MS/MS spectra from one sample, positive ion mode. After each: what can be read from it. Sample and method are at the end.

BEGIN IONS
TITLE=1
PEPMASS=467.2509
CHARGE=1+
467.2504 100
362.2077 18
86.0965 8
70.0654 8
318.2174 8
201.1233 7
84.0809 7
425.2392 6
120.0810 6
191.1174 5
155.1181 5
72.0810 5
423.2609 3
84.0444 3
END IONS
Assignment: Ion formula probably C22H35N4O7+. Confidence 0.74. Observed at 129 s.
Peak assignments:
m/z 467.2504 C22H35N4O7+ precursor
m/z 425.2392 C20H33N4O6+ (C2H2O lost)
m/z 423.2609 C21H35N4O5+ (CO2 lost)
m/z 362.2077 C19H28N3O4+
m/z 318.2174 C18H28N3O2+
m/z 201.1233 C9H17N2O3+
m/z 191.1174 C11H15N2O+
m/z 155.1181 C8H15N2O+
m/z 120.0810 C8H10N+
m/z 86.0965 C5H12N+
m/z 84.0809 C5H10N+
m/z 84.0444 C4H6NO+
m/z 72.0810 C4H10N+
m/z 70.0654 C4H8N+

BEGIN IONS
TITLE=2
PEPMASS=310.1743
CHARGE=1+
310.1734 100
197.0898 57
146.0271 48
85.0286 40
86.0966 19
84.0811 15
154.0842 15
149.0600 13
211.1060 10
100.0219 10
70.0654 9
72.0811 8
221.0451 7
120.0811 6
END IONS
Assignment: C13H25N3NaO4+; most likely C13H25N3O4 as [M+Na]+. No structure assigned. Confidence 0.76. Observed at 125 s.
Peak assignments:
m/z 310.1734 C13H25N3NaO4+ precursor
m/z 211.1060 C8H16N2NaO3+ (C5H9NO lost)
m/z 197.0898 C7H14N2NaO3+
m/z 154.0842 C6H13NNaO2+
m/z 149.0600 C9H9O2+
m/z 120.0811 C8H10N+
m/z 86.0966 C5H12N+
m/z 85.0286 C4H5O2+
m/z 84.0811 C5H10N+
m/z 72.0811 C4H10N+
m/z 70.0654 C4H8N+

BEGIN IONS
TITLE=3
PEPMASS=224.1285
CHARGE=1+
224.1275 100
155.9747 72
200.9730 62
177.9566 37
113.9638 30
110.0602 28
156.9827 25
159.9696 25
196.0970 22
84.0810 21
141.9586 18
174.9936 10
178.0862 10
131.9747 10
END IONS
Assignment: Ion formula probably C12H18NO3+. A better scan would help confirm this. Some main peaks are unassigned, so the spectrum may be mixed. Observed at 120 s.

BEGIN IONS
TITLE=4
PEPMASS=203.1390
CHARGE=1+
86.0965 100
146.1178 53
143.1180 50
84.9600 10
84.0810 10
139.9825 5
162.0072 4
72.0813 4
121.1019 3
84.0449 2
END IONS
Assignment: Tentatively methyl (2S)-2-[(2-aminoacetyl)amino]-4-methylpentanoate, COC(=O)C(CC(C)C)NC(=O)CN or a related isomer (C9H18N2O3, [M+H]+). Likely class: Carboxylic acids and derivatives. Confidence 0.65. Observed at 112 s.
Ranked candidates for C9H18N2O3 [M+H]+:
methyl (2S)-2-[(2-aminoacetyl)amino]-4-methylpentanoate, COC(=O)C(CC(C)C)NC(=O)CN: 0.65
methyl (2S,3S)-2-[(2-aminoacetyl)amino]-3-methylpentanoate, CCC(C)C(NC(=O)CN)C(=O)OC: 0.03
other: 0.32
Peak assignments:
m/z 146.1178 C7H16NO2+ (C2H3NO lost)
m/z 143.1180 C7H15N2O+ (C2H4O2 lost)
m/z 86.0965 C5H12N+
m/z 84.0810 C5H10N+

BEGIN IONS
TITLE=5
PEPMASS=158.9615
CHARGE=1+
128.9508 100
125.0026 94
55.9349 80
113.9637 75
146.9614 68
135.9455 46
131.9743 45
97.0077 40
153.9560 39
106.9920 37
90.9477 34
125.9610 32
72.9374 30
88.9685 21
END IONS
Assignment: Reads as inorganic or metal-containing ion. Confidence 0.80. Observed at 130 s.

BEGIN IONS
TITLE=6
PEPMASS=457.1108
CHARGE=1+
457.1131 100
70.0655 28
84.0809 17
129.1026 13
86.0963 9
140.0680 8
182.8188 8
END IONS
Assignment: Tentatively CCN1CCN(CCOc2ccc3c(=O)c(-c4ccc(Br)cc4)coc3c2)CC1 (C23H25BrN2O3, [M+H]+). Confidence 0.61. Observed at 110 s.
Ranked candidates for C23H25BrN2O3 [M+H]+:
CCN1CCN(CCOc2ccc3c(=O)c(-c4ccc(Br)cc4)coc3c2)CC1: 0.61
other: 0.39
Peak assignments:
m/z 457.1131 C23H26BrN2O3+ precursor
m/z 129.1026 C6H13N2O+
m/z 86.0963 C5H12N+
m/z 84.0809 C5H10N+
m/z 70.0655 C4H8N+

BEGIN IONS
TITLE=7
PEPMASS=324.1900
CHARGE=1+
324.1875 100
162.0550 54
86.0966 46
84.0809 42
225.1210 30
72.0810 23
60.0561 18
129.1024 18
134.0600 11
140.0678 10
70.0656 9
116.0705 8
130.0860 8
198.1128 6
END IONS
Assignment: C14H27N3NaO4+; most likely C14H27N3O4 as [M+Na]+. No structure assigned. A better scan would help confirm this. Confidence 0.88. Observed at 117 s.
Ranked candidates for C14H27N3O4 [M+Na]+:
Leu-Ala-Val, CC(C)CC(N)C(=O)NC(C)C(=O)NC(C(=O)O)C(C)C: 0.07
Ile-Ala-Val, CCC(C)C(N)C(=O)NC(C)C(=O)NC(C(=O)O)C(C)C: 0.06
Ala-Leu-Val, CC(C)CC(NC(=O)C(C)N)C(=O)NC(C(=O)O)C(C)C: 0.05
Ala-Ile-Val, CCC(C)C(NC(=O)C(C)N)C(=O)NC(C(=O)O)C(C)C: 0.04
other: 0.78
Peak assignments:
m/z 324.1875 C14H27N3NaO4+ precursor
m/z 225.1210 C9H18N2NaO3+ (C5H9NO lost)
m/z 198.1128 C10H16NO3+
m/z 162.0550 C9H8NO2+
m/z 140.0678 C5H11NNaO2+
m/z 134.0600 C8H8NO+
m/z 130.0860 C6H12NO2+
m/z 129.1024 C6H13N2O+
m/z 116.0705 C5H10NO2+
m/z 86.0966 C5H12N+
m/z 84.0809 C5H10N+
m/z 72.0810 C4H10N+
m/z 70.0656 C4H8N+

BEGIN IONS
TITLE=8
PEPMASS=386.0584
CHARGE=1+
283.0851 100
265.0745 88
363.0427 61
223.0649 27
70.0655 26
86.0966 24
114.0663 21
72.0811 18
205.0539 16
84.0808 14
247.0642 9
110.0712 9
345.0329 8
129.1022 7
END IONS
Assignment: By mass alone: 86.0966 C5H12N+, 84.0808 C5H10N+, 72.0811 C4H10N+, 70.0655 C4H8N+. Possible markers: 86.0966 (leucine or isoleucine immonium), 70.0655 (proline immonium). Observed at 125 s.

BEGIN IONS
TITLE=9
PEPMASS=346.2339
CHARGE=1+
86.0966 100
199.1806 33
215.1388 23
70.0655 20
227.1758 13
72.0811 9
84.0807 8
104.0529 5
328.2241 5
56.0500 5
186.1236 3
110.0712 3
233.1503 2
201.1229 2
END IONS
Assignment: Tentatively Leu-Leu-Thr, CC(C)CC(N)C(=O)NC(CC(C)C)C(=O)NC(C(=O)O)C(C)O or a related isomer (C16H31N3O5, [M+H]+). Confidence 0.50. Observed at 116 s.
Peak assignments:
m/z 328.2241 C16H30N3O4+ (H2O lost)
m/z 227.1758 C12H23N2O2+
m/z 215.1388 C10H19N2O3+
m/z 199.1806 C11H23N2O+
m/z 86.0966 C5H12N+
m/z 84.0807 C5H10N+
m/z 72.0811 C4H10N+
m/z 70.0655 C4H8N+
m/z 56.0500 C3H6N+

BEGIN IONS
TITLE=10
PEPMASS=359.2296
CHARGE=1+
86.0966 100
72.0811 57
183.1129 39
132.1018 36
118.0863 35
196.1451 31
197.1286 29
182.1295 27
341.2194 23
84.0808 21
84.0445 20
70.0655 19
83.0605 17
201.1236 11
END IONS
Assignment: Tentatively Gln-Val-Leu, CC(C)CC(NC(=O)C(NC(=O)C(N)CCC(N)=O)C(C)C)C(=O)O or a related isomer (C16H30N4O5, [M+H]+). Confidence 0.51. Observed at 119 s.
Ranked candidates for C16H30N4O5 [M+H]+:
Gln-Val-Leu, CC(C)CC(NC(=O)C(NC(=O)C(N)CCC(N)=O)C(C)C)C(=O)O: 0.33
Gln-Val-Ile, CCC(C)C(NC(=O)C(NC(=O)C(N)CCC(N)=O)C(C)C)C(=O)O: 0.12
other: 0.55
Peak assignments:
m/z 341.2194 C16H29N4O4+ (H2O lost)
m/z 201.1236 C9H17N2O3+
m/z 197.1286 C10H17N2O2+
m/z 196.1451 C10H18N3O+
m/z 183.1129 C9H15N2O2+
m/z 182.1295 C9H16N3O+
m/z 132.1018 C6H14NO2+
m/z 118.0863 C5H12NO2+
m/z 86.0966 C5H12N+
m/z 84.0808 C5H10N+
m/z 84.0445 C4H6NO+
m/z 83.0605 C4H7N2+
m/z 72.0811 C4H10N+
m/z 70.0655 C4H8N+

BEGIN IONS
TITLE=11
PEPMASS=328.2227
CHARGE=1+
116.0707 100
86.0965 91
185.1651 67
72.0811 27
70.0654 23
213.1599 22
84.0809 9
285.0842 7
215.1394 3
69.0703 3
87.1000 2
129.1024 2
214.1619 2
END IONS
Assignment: Tentatively Leu-Val-Pro, CC(C)CC(N)C(=O)NC(C(=O)N1CCCC1C(=O)O)C(C)C or a related isomer (C16H29N3O4, [M+H]+). Confidence 0.52. Observed at 113 s.
Ranked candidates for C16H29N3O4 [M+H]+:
Ile-Val-Pro, CCC(C)C(N)C(=O)NC(C(=O)N1CCCC1C(=O)O)C(C)C: 0.10
Val-Ile-Pro, CCC(C)C(NC(=O)C(N)C(C)C)C(=O)N1CCCC1C(=O)O: 0.08
Leu-Val-Pro, CC(C)CC(N)C(=O)NC(C(=O)N1CCCC1C(=O)O)C(C)C: 0.06
Val-Leu-Pro, CC(C)CC(NC(=O)C(N)C(C)C)C(=O)N1CCCC1C(=O)O: 0.04
other: 0.72
Peak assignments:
m/z 213.1599 C11H21N2O2+
m/z 185.1651 C10H21N2O+
m/z 116.0707 C5H10NO2+
m/z 86.0965 C5H12N+
m/z 84.0809 C5H10N+
m/z 72.0811 C4H10N+
m/z 70.0654 C4H8N+

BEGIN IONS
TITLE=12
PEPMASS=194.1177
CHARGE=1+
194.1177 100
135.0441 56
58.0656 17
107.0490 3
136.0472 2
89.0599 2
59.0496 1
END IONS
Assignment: Tentatively (4-carboxyphenyl)methyl-trimethylazanium, C[N+](C)(C)Cc1ccc(C(=O)O)cc1 (C11H16NO2, [M]+). Confidence 0.57. Observed at 129 s.
Ranked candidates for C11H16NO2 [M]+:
(4-carboxyphenyl)methyl-trimethylazanium, C[N+](C)(C)Cc1ccc(C(=O)O)cc1: 0.57
(3-carboxyphenyl)methyl-trimethylazanium, C[N+](C)(C)Cc1cccc(C(=O)O)c1: 0.06
other: 0.37
Peak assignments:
m/z 194.1177 C11H16NO2+ precursor
m/z 135.0441 C8H7O2+ (C3H9N lost)
m/z 107.0490 C7H7O+ (C4H9NO lost)
m/z 58.0656 C3H8N+

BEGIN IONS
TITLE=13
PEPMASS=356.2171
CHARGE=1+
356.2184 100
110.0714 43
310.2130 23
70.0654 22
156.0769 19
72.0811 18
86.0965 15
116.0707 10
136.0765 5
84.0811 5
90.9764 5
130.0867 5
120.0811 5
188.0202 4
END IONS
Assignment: C17H30N3O5+; most likely C17H29N3O5 as [M+H]+. No structure assigned. A better scan would help confirm this. Confidence 0.78. Observed at 113 s.
Peak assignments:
m/z 356.2184 C17H30N3O5+ precursor
m/z 310.2130 C16H28N3O3+ (CH2O2 lost)
m/z 156.0769 C6H10N3O2+
m/z 136.0765 C8H10NO+
m/z 130.0867 C6H12NO2+
m/z 120.0811 C8H10N+
m/z 116.0707 C5H10NO2+
m/z 110.0714 C5H8N3+
m/z 86.0965 C5H12N+
m/z 84.0811 C5H10N+
m/z 72.0811 C4H10N+
m/z 70.0654 C4H8N+

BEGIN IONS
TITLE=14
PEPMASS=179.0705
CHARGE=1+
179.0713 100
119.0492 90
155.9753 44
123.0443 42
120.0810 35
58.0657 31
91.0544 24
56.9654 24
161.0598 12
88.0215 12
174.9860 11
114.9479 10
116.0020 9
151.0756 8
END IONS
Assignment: Neutral losses: H2O to 161.0598, C2H4O2 to 119.0492. By mass alone: 91.0544 C7H7+, 58.0657 C3H8N+. Possible markers: 91.0544 (benzyl or tropylium). Observed at 130 s.

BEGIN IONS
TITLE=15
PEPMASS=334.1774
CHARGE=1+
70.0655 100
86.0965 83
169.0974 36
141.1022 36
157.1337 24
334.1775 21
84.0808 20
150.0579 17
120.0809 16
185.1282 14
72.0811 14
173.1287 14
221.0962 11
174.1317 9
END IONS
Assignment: Ion formula probably C17H24N3O4+. Confidence 0.64. Observed at 126 s.
Peak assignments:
m/z 334.1775 C17H24N3O4+ precursor
m/z 221.0962 C16H13O+
m/z 185.1282 C9H17N2O2+
m/z 173.1287 C8H17N2O2+
m/z 169.0974 C8H13N2O2+
m/z 157.1337 C8H17N2O+
m/z 141.1022 C7H13N2O+
m/z 120.0809 C8H10N+
m/z 86.0965 C5H12N+
m/z 84.0808 C5H10N+
m/z 72.0811 C4H10N+
m/z 70.0655 C4H8N+

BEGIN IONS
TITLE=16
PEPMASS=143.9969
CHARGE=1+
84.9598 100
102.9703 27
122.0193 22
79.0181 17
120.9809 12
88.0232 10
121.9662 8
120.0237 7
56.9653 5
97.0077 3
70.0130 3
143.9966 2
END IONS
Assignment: Reads as inorganic or metal-containing ion. A better scan would help confirm this. Confidence 0.78. Observed at 130 s.

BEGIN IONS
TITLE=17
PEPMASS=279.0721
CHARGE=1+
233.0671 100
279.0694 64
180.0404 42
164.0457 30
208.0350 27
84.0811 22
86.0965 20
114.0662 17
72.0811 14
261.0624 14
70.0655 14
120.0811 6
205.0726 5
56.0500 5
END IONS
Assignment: Neutral losses: H2O to 261.0624, CH2O2 to 233.0671. Formula candidates: C11H11N4O5+ (score 0.67, explains 77%). Top candidate: [M+H]+ of C11H10N4O5. Under C11H11N4O5+: main product ions: 261.0624 C11H9N4O4+, 233.0671 C10H9N4O3+, 208.0350 C8H6N3O4+, 205.0726 C9H9N4O2+, 180.0404 C7H6N3O3+, 164.0457 C7H6N3O2+, 120.0811 C8H10N+, 56.0500 C3H6N+. Observed at 118 s.

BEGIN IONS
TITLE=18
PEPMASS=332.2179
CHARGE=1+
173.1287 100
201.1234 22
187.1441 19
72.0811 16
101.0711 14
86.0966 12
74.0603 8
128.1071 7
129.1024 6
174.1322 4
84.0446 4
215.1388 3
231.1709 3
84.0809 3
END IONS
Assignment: C15H30N3O5+; most likely C15H29N3O5 as [M+H]+. No structure assigned. Likely class: Carboxylic acids and derivatives. Confidence 0.99. Observed at 124 s.
Ranked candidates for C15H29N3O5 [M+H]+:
Thr-Val-Ile, CCC(C)C(NC(=O)C(NC(=O)C(N)C(C)O)C(C)C)C(=O)O: 0.19
Thr-Val-Leu, CC(C)CC(NC(=O)C(NC(=O)C(N)C(C)O)C(C)C)C(=O)O: 0.17
other: 0.64
Peak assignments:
m/z 201.1234 C9H17N2O3+
m/z 187.1441 C9H19N2O2+
m/z 173.1287 C8H17N2O2+
m/z 129.1024 C6H13N2O+
m/z 128.1071 C7H14NO+
m/z 101.0711 C4H9N2O+
m/z 86.0966 C5H12N+
m/z 74.0603 C3H8NO+
m/z 72.0811 C4H10N+

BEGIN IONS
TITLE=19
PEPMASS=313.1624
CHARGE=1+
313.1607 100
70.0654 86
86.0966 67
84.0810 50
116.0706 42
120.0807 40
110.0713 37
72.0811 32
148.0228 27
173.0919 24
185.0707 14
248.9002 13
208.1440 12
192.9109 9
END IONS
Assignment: By mass alone: 120.0807 C8H10N+, 116.0706 C5H10NO2+, 86.0966 C5H12N+, 84.0810 C5H10N+, 72.0811 C4H10N+, 70.0654 C4H8N+. Possible markers: 120.0807 (phenylalanine immonium), 86.0966 (leucine or isoleucine immonium), 84.0810 (lysine or pipecolate immonium). Observed at 118 s.

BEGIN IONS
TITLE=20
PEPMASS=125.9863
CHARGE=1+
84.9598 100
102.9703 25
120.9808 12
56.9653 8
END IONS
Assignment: Probably not a sample metabolite as such: calcium adduct ion, CaC3H4NO2+. Confidence 0.65. Observed at 117 s.

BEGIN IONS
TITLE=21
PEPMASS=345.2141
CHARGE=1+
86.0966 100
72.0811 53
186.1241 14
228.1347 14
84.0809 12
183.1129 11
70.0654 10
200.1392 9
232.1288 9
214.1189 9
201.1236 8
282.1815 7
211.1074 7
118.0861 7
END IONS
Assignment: Tentatively Ile-Asn-Val, CCC(C)C(N)C(=O)NC(CC(N)=O)C(=O)NC(C(=O)O)C(C)C or a related isomer (C15H28N4O5, [M+H]+). Confidence 0.52. Observed at 129 s.
Ranked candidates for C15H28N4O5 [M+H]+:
Ile-Asn-Val, CCC(C)C(N)C(=O)NC(CC(N)=O)C(=O)NC(C(=O)O)C(C)C: 0.38
Leu-Asn-Val, CC(C)CC(N)C(=O)NC(CC(N)=O)C(=O)NC(C(=O)O)C(C)C: 0.07
other: 0.55
Peak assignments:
m/z 282.1815 C14H24N3O3+ (CH5NO2 lost)
m/z 232.1288 C9H18N3O4+
m/z 228.1347 C10H18N3O3+
m/z 214.1189 C9H16N3O3+
m/z 211.1074 C10H15N2O3+
m/z 201.1236 C9H17N2O3+
m/z 200.1392 C9H18N3O2+
m/z 186.1241 C8H16N3O2+
m/z 183.1129 C9H15N2O2+
m/z 118.0861 C5H12NO2+
m/z 86.0966 C5H12N+
m/z 84.0809 C5H10N+
m/z 72.0811 C4H10N+
m/z 70.0654 C4H8N+

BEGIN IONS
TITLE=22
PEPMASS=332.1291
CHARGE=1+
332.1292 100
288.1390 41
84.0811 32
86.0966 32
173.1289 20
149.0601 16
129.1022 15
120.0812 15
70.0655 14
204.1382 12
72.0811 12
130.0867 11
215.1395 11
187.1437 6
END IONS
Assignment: C16H23NNaO3S+; most likely C16H23NO3S as [M+Na]+. No structure assigned. This ion alone may not settle the call. Confidence 0.72. Observed at 112 s.
Peak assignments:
m/z 332.1292 C16H23NNaO3S+ precursor
m/z 288.1390 C15H23NNaOS+ (CO2 lost)
m/z 215.1395 C13H20NaO+
m/z 204.1382 C13H18NO+
m/z 149.0601 C9H9O2+
m/z 130.0867 C6H12NO2+
m/z 120.0812 C8H10N+
m/z 86.0966 C5H12N+
m/z 84.0811 C5H10N+
m/z 72.0811 C4H10N+
m/z 70.0655 C4H8N+

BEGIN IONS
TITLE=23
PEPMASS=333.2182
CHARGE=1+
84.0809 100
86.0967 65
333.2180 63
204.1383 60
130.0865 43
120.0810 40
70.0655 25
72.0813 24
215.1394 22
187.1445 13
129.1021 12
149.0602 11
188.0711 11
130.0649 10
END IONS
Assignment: By mass alone: 130.0649 C9H8N+, 120.0810 C8H10N+, 86.0967 C5H12N+, 84.0809 C5H10N+, 72.0813 C4H10N+, 70.0655 C4H8N+. Possible markers: 120.0810 (phenylalanine immonium), 86.0967 (leucine or isoleucine immonium), 84.0809 (lysine or pipecolate immonium). Formula candidates: C19H29N2O3+ (score 0.27, explains 94%). Observed at 109 s.

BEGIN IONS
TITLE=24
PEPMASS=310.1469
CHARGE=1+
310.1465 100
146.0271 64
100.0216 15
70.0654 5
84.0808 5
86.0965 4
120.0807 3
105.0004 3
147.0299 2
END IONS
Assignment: C16H24NO3S+; most likely C16H23NO3S as [M+H]+. No structure assigned. A better scan would help confirm this. Confidence 0.76. Observed at 111 s.
Peak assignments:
m/z 310.1465 C16H24NO3S+ precursor
m/z 146.0271 C5H8NO2S+
m/z 120.0807 C8H10N+
m/z 105.0004 C3H5O2S+
m/z 100.0216 C4H6NS+
m/z 86.0965 C5H12N+
m/z 84.0808 C5H10N+
m/z 70.0654 C4H8N+

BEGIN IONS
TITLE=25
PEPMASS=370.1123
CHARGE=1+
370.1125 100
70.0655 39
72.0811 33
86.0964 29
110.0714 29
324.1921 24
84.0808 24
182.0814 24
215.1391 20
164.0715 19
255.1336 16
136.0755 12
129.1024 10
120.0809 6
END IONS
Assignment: Ion formula probably C15H17N5NaO5+. This ion alone may not settle the call. Confidence 0.85. Observed at 125 s.
Peak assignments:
m/z 370.1125 C15H17N5NaO5+ precursor
m/z 182.0814 C9H12NO3+
m/z 164.0715 C9H10NO2+
m/z 136.0755 C8H10NO+
m/z 129.1024 C6H13N2O+
m/z 120.0809 C8H10N+
m/z 110.0714 C5H8N3+
m/z 86.0964 C5H12N+
m/z 84.0808 C5H10N+
m/z 72.0811 C4H10N+
m/z 70.0655 C4H8N+

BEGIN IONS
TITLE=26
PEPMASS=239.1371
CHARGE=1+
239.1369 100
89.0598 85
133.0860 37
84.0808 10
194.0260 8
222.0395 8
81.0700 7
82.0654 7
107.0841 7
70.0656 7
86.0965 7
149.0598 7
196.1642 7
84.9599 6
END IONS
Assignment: By mass alone: 89.0598 C4H9O2+, 86.0965 C5H12N+, 84.0808 C5H10N+, 82.0654 C5H8N+, 81.0700 C6H9+, 70.0656 C4H8N+. Possible markers: 89.0598 (polyethylene glycol unit). Observed at 119 s.

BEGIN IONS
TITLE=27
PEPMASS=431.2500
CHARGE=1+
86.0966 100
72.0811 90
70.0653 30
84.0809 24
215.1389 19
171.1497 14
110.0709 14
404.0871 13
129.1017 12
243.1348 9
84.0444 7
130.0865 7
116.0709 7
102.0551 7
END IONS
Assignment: Tentatively CCC(C)C(N)C(=O)NC(C)C(=O)NC(C(=O)NC(CCC(=O)O)C(=O)O)C(C)C or a related isomer (C19H34N4O7, [M+H]+). Confidence 0.51. Observed at 125 s.
Peak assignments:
m/z 243.1348 C11H19N2O4+
m/z 215.1389 C10H19N2O3+
m/z 171.1497 C9H19N2O+
m/z 130.0865 C6H12NO2+
m/z 129.1017 C6H13N2O+
m/z 116.0709 C5H10NO2+
m/z 110.0709 C5H8N3+
m/z 102.0551 C4H8NO2+
m/z 86.0966 C5H12N+
m/z 84.0809 C5H10N+
m/z 84.0444 C4H6NO+
m/z 72.0811 C4H10N+
m/z 70.0653 C4H8N+

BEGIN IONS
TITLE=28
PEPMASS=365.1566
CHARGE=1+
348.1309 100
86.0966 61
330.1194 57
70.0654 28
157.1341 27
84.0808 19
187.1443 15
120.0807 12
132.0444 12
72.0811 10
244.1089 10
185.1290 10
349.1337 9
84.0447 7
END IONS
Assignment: The ion is C15H21N6O5+. A better scan would help confirm this. Confidence 0.92. Observed at 126 s.
Peak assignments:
m/z 348.1309 C15H18N5O5+ (NH3 lost)
m/z 330.1194 C15H16N5O4+ (H2O + NH3 lost)
m/z 244.1089 C13H14N3O2+
m/z 185.1290 C9H17N2O2+
m/z 157.1341 C8H17N2O+
m/z 132.0444 C8H6NO+
m/z 120.0807 C8H10N+
m/z 86.0966 C5H12N+
m/z 84.0808 C5H10N+
m/z 84.0447 C4H6NO+
m/z 72.0811 C4H10N+
m/z 70.0654 C4H8N+

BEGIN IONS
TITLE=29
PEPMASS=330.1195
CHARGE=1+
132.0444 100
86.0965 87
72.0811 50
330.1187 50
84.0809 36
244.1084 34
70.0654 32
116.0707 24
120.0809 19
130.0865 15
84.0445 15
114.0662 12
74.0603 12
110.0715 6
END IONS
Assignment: By mass alone: 120.0809 C8H10N+, 116.0707 C5H10NO2+, 86.0965 C5H12N+, 84.0809 C5H10N+, 84.0445 C4H6NO+, 74.0603 C3H8NO+, 72.0811 C4H10N+, 70.0654 C4H8N+. Possible markers: 120.0809 (phenylalanine immonium), 86.0965 (leucine or isoleucine immonium), 84.0809 (lysine or pipecolate immonium). Observed at 129 s.
